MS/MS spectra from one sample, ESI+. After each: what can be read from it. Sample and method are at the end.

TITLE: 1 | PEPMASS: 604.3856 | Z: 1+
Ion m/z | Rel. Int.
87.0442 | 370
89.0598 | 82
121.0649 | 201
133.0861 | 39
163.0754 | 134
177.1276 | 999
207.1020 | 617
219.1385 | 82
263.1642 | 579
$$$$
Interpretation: [M+NH4]+ of C34H50O8, probably Cc1cc(CCC(=O)OCCOCCOCCOC(=O)CCc2cc(C)c(O)c(C(C)(C)C)c2)cc(C(C)(C)C)c1O. Likely class: Benzene and substituted derivatives. Elutes at 647 s.
Chance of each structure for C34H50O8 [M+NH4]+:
- 84% Cc1cc(CCC(=O)OCCOCCOCCOC(=O)CCc2cc(C)c(O)c(C(C)(C)C)c2)cc(C(C)(C)C)c1O
- 16% none of these

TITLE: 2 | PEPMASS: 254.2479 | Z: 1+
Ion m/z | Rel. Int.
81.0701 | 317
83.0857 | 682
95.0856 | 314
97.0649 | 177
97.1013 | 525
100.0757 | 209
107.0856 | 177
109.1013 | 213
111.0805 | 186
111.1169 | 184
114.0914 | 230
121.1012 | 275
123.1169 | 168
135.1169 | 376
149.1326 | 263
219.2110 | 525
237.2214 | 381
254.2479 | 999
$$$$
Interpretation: Neutral losses: NH3 to 237.2214, H2O + NH3 to 219.2110. Fragments: 237.2214 C16H29O+, 219.2110 C16H27+, 135.1169 C10H15+, 97.1013 C7H13+, 83.0857 C6H11+, 81.0701 C6H9+. Likely formula C16H31NO ([M+H]+, ion C16H32NO+). Likely class: Fatty Acyls. Elutes at 647 s.

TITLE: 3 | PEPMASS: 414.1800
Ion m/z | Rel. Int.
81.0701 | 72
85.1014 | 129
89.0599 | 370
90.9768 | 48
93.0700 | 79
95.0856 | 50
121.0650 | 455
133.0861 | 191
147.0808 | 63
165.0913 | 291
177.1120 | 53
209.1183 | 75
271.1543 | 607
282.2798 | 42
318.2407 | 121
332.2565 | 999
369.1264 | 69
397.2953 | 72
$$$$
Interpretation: Fragments with one fitting formula: 133.0861 C6H13O3+, 121.0650 C8H9O+, 89.0599 C4H9O2+. Often a marker: 133.0861 (polyethylene glycol unit), 89.0599 (polyethylene glycol unit); isomers are possible. No confident formula. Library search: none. Elutes at 646 s.

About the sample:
Source given for the study: environmental samples
MS platform: Q Exactive
Extract: solid-phase extraction (PPL)
Setting: coral reef, Moorea
Material: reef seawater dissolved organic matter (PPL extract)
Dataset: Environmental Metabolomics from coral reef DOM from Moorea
Keywords: DOM, Coral Reef, Moorea, Diossolved Organic Matter, Environmental Metabolomics
